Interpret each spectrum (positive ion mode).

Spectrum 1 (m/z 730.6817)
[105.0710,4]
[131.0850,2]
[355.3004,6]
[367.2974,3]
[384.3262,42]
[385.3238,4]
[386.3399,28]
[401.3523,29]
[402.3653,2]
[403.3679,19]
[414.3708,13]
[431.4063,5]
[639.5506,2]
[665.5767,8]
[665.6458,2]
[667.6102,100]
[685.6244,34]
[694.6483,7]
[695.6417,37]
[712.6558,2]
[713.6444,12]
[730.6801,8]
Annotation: Losses from the precursor: H2O + NH3 to 695.6417, C2H7N to 685.6244. Tentative formulas, best first: C46H88N3O3+ 0.08. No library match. tR 11.0 min.

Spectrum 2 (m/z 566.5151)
[81.0705,3]
[83.0867,3]
[96.0806,3]
[108.0816,3]
[121.1022,3]
[133.1007,3]
[135.1161,4]
[147.1155,5]
[259.2433,15] "C19H31+"
[264.2686,7] "C18H34N+"
[272.2565,16]
[276.2680,100] "C19H34N+"
[277.2513,3]
[294.2781,10] "C19H36NO+"
[310.2738,9] "C19H36NO2+"
[338.3062,7] "C21H40NO2+"
[368.3127,11]
[500.4812,5] "C34H62NO+ (loss of CH6O3)"
[512.4817,3]
[518.4855,8]
[530.4879,19]
[548.4972,60]
Annotation: Ion C35H68NO4+, likely [M+H]+ of C35H67NO4; structure open. Likely class: Sphingolipids. tR 11.0 min.

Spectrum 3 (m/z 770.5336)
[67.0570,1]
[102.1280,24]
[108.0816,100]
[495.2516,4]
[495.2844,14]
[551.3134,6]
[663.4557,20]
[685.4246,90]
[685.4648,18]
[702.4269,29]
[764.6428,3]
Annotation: By mass alone: 108.0816 C7H10N+, 102.1280 C6H16N+. No confident formula. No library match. tR 10.9 min.

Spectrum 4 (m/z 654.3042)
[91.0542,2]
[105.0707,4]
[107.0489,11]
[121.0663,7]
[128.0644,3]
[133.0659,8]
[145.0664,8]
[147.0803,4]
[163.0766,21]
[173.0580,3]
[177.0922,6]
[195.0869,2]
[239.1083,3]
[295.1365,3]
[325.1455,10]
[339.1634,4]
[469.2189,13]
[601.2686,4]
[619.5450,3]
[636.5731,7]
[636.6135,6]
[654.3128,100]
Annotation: By mass alone: 105.0707 C8H9+, 91.0542 C7H7+. No confident formula. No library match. tR 11.0 min.

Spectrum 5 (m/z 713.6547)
[105.0705,5] "C8H9+"
[131.0857,2]
[355.3005,3]
[364.3571,4]
[381.3854,18] "C24H49N2O+"
[384.1354,2]
[384.3271,21] "C26H42NO+"
[401.3525,19] "C26H45N2O+"
[414.3383,3]
[414.3727,42] "C28H48NO+"
[431.3989,17] "C28H51N2O+"
[440.1996,5]
[495.2635,8]
[496.2724,11]
[552.3359,7]
[608.3966,2]
[645.6097,5] "C45H77N2+ (loss of CH8O3)"
[645.6397,6]
[664.4517,3]
[695.5557,2]
[695.6444,100] "C46H83N2O2+ (loss of H2O)"
[713.6612,26] "C46H85N2O3+ (precursor)"
Annotation: Best ion formula, uncertain: C46H85N2O3+. tR 11.0 min.

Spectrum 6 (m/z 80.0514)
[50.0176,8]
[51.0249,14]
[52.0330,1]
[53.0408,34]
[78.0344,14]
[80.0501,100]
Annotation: Composition C5H6N+; not identified further. tR 11.1 min.

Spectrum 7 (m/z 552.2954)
[91.0547,7] "C7H7+"
[105.0710,19] "C8H9+"
[107.0492,35] "C7H7O+"
[119.0542,9]
[121.0665,16]
[133.0660,56] "C9H9O+"
[145.0663,27]
[147.0813,26] "C10H11O+"
[159.0813,11] "C11H11O+"
[163.0759,100] "C10H11O2+"
[171.0775,8]
[177.0906,11] "C11H13O2+"
[193.0851,10] "C11H13O3+"
[207.1023,8] "C12H15O3+"
[223.1363,14] "C16H17N+•"
[251.1057,13] "C17H15O2+"
[265.1241,8] "C18H17O2+"
[280.2650,18] "C18H34NO+"
[307.1353,23] "C20H19O3+"
[325.1511,22] "C16H23NO6+•"
[517.2647,21]
[534.5272,28]
Annotation: Best ion formula, uncertain: C32H42NO7+. tR 11.0 min.

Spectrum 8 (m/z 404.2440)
[60.0820,9] "C3H10N+"
[75.0449,14] "C3H7O2+"
[91.0569,14]
[105.0704,55] "C8H9+"
[107.0500,82] "C7H7O+"
[117.0735,12]
[119.0865,18] "C9H11+"
[121.0645,17] "C8H9O+"
[131.0522,12]
[131.0927,11]
[133.0652,100] "C9H9O+"
[135.0819,16]
[145.0662,29] "C10H9O+"
[147.0801,70] "C10H11O+"
[159.0808,21] "C11H11O+"
[163.0770,100]
[165.0934,15]
[173.1024,12]
[181.0881,20] "C13H11N+•"
[239.1086,16]
[277.1215,10]
[404.2440,23] "C23H34NO5+ (precursor)"
Annotation: Ion C23H34NO5+, likely [M+H]+ of C23H33NO5; structure open. tR 11.0 min.

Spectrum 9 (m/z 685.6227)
[105.0701,4] "C8H9+"
[117.0706,1]
[131.0849,1]
[294.2823,1]
[355.3031,3]
[364.3579,2]
[381.3812,2]
[384.3288,22] "C26H42NO+"
[385.1358,1]
[386.3426,38] "C26H44NO+"
[401.3550,21] "C26H45N2O+"
[403.3675,17] "C26H47N2O+"
[645.6261,5]
[645.6535,1]
[667.6115,100] "C44H79N2O2+ (loss of H2O)"
[668.6146,5]
[685.6174,18] "C44H81N2O3+ (precursor)"
Annotation: Ion C44H81N2O3+, likely [M+H]+ of C44H80N2O3; structure open. Likely class: Fatty Acyls. tR 11.1 min.
Candidates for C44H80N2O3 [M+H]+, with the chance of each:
CCCCCCCCCCCCCCCCCC(=O)NCc1cccc(CNC(=O)CCCCCCCCCCC(O)CCCCCC)c1: 12%
CCCCCCCCCCCCCCCCCC(=O)NCc1cccc(CNC(=O)CCCCCCCCCCCCCCCCCO)c1 (in silico): 3%
other: 85%

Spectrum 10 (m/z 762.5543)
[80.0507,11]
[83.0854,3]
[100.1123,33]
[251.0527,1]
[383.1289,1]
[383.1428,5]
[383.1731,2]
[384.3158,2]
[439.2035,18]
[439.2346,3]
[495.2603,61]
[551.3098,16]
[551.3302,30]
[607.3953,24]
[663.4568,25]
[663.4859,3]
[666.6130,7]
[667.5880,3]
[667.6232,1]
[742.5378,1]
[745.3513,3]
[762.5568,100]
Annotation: By mass alone: 100.1123 C6H14N+, 83.0854 C6H11+, 80.0507 C5H6N+. No confident formula. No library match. tR 10.9 min.

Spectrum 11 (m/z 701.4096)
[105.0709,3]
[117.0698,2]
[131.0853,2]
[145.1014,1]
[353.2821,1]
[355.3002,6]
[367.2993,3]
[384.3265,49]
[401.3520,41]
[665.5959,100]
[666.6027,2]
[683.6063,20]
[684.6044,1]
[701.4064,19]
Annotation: Best ion formula, uncertain: C42H63KO4P+. Another ion of the same compound would help confirm this. tR 10.9 min.

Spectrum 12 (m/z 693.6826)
[100.1130,4]
[364.3548,5]
[381.3841,20] "C24H49N2O+"
[394.4011,4]
[411.4301,21] "C26H55N2O+"
[423.3639,11]
[439.2024,2]
[495.2754,2]
[496.2644,1]
[551.3204,2]
[607.3987,2]
[608.3893,1]
[663.4479,2]
[664.4564,4]
[675.6754,100] "C44H87N2O2+ (loss of H2O)"
[676.6832,2]
[693.6905,43] "C44H89N2O3+ (precursor)"
Annotation: Best ion formula, uncertain: C44H89N2O3+. tR 10.9 min.

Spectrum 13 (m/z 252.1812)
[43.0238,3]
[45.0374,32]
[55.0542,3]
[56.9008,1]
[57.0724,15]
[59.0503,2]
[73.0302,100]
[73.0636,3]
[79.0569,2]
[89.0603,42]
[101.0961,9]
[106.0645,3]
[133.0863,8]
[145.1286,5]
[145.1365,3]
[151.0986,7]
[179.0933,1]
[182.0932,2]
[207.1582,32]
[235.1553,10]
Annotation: Composition C11H26NO5+; not identified further. Another ion of the same compound would help confirm this. Much of the strong signal is not assigned to this ion. tR 11.1 min.

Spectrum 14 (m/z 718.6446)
[105.0708,1]
[131.0858,1]
[355.2995,4] "C25H39O+"
[367.3032,2]
[384.3277,34] "C26H42NO+"
[401.3533,29] "C26H45N2O+"
[665.5997,100] "C44H77N2O2+ (loss of 2 H2O + NH3)"
[666.5968,2]
[683.6068,19] "C44H79N2O3+ (loss of H2O + NH3)"
[701.6196,46] "C44H81N2O4+ (loss of NH3)"
Annotation: Ion C44H84N3O4+, likely [M+NH4]+ of C44H80N2O4; structure open. tR 10.9 min.
Candidates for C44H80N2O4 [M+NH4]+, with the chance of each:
CCCCCCC(O)CCCCCCCCCCC(=O)NCc1cccc(CNC(=O)CCCCCCCCCCC(O)CCCCCC)c1: 30%
CCCCCCC(O)CCCCCCCCCCC(=O)NCc1ccc(CNC(=O)CCCCCCCCCCC(O)CCCCCC)cc1: 8%
other: 62%

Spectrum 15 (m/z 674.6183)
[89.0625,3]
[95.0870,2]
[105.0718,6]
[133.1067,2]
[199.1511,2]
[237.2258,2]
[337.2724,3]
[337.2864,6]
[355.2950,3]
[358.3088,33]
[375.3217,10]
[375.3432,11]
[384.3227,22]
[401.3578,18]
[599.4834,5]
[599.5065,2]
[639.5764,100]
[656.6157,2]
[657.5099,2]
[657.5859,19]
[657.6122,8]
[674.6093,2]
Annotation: Best ion formula, uncertain: C42H80N3O3+. Another ion of the same compound would help confirm this. tR 11.0 min.

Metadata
Mass spectrometer: TripleTOF 5600
Method: positive mode, TripleTOF 5600
Run type: pooled QC
Data set: Nitrogen deposition soil samples
Tags: untargeted soil metabolomics
MassIVE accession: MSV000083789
